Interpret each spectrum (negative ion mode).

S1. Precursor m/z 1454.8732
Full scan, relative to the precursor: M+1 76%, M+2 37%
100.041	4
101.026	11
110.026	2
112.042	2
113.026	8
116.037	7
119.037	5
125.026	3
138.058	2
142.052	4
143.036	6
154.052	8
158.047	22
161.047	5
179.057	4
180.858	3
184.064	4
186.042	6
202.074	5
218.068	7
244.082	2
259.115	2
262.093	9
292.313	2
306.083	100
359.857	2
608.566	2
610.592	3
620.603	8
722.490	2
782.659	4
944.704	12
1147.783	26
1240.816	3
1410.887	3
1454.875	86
Ion formula probably C71H128N3O27-. Estimated probability 0.86. Retention time: 12.9 min. Collision energy 27.5.
Assigned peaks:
  100.041 C4H6NO2-
  101.026 C4H5O3-
  113.026 C5H5O3-
  116.037 C4H6NO3-
  119.037 C4H7O4-
  143.036 C6H7O4-
  154.052 C7H8NO3-
  158.047 C6H8NO4-
  161.047 C6H9O5-
  186.042 C7H8NO5-
  202.074 C8H12NO5-
  218.068 C8H12NO6-
  262.093 C10H16NO7-
  306.083 C11H16NO9-
  1454.875 C71H128N3O27- precursor

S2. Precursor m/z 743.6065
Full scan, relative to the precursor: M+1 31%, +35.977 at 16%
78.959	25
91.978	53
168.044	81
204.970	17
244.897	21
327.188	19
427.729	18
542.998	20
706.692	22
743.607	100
Probably SM 37:1;O2, C42H85N2O6P, as [M-H]-. Estimated probability 0.78. Retention time: 12.9 min. Collision energy 27.5.
Assigned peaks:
  78.959 O3P-
  168.044 C4H11NO4P-
  743.607 C42H84N2O6P- precursor

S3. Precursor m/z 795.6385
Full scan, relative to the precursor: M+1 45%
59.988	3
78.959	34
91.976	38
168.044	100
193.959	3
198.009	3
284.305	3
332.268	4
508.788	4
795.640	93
Probably SM 41:3;O2, C46H89N2O6P, as [M-H]-. Estimated probability 0.83. Retention time: 13.0 min. Collision energy 27.5.
Assigned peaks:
  78.959 O3P-
  168.044 C4H11NO4P-
  795.640 C46H88N2O6P- precursor

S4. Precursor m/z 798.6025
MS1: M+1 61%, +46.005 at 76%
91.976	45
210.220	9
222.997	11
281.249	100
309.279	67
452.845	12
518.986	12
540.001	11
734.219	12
Ion formula probably C45H85NO8P-. Estimated probability 0.72. Retention time: 13.0 min. Collision energy 27.5.
Assigned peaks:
  281.249 C18H33O2-
  309.279 C20H37O2-
Ranked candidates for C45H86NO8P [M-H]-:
  CCCCCCC=CCCCCCCCCCCCC(=O)OC(COC(=O)CCCCCCCCCC=CCCCCCC)COP(=O)(O)OCCN(C)C, p=11%
  not listed, p=89%

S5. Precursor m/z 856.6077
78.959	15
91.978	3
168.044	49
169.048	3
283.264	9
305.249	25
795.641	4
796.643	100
Ion formula probably C47H87NO10P-. Much of the strong signal is not assigned to this ion. The spectrum may be mixed. Retention time: 13.1 min. Collision energy 27.5.

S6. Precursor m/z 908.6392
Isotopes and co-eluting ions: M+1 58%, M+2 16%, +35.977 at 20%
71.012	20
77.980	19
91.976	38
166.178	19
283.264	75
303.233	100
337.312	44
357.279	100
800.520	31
Probably PC 42:5, C50H90NO8P, as [M+HCOO]-. Estimated probability 0.77. Retention time: 13.2 min. Collision energy 27.5.
Assigned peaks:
  283.264 C18H35O2-
  303.233 C20H31O2-
  337.312 C22H41O2-
  357.279 C24H37O2-

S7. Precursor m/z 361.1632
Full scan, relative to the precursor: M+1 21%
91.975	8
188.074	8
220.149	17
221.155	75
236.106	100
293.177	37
Ranked ion formulas (unconfirmed): C20H25O6- (score 0.23, explains 92%). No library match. Retention time: 13.2 min. Collision energy 27.5.

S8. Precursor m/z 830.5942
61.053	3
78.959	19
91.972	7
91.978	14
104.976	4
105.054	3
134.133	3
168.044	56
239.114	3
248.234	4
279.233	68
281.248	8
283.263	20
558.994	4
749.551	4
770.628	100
The ion is C45H85NO10P-. Estimated probability 0.98. The spectrum may be mixed. Retention time: 13.3 min. Collision energy 27.5.
Assigned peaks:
  78.959 O3P-
  104.976 C2H2O3P-
  168.044 C4H11NO4P-
  279.233 C18H31O2-
  281.248 C18H33O2-
  283.263 C18H35O2-

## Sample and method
Species: Mus musculus
MS platform: Thermo Q Exactive Orbitrap
Medium: linoleic acid-enriched diet
Material: blood plasma
Treatment: dimethyl fumarate
Run details: chromatography: Reversed phase; Thermo Acclaim C30 (150 x 2.1mm,3um); sample source: Plasma; diet: LA
Study: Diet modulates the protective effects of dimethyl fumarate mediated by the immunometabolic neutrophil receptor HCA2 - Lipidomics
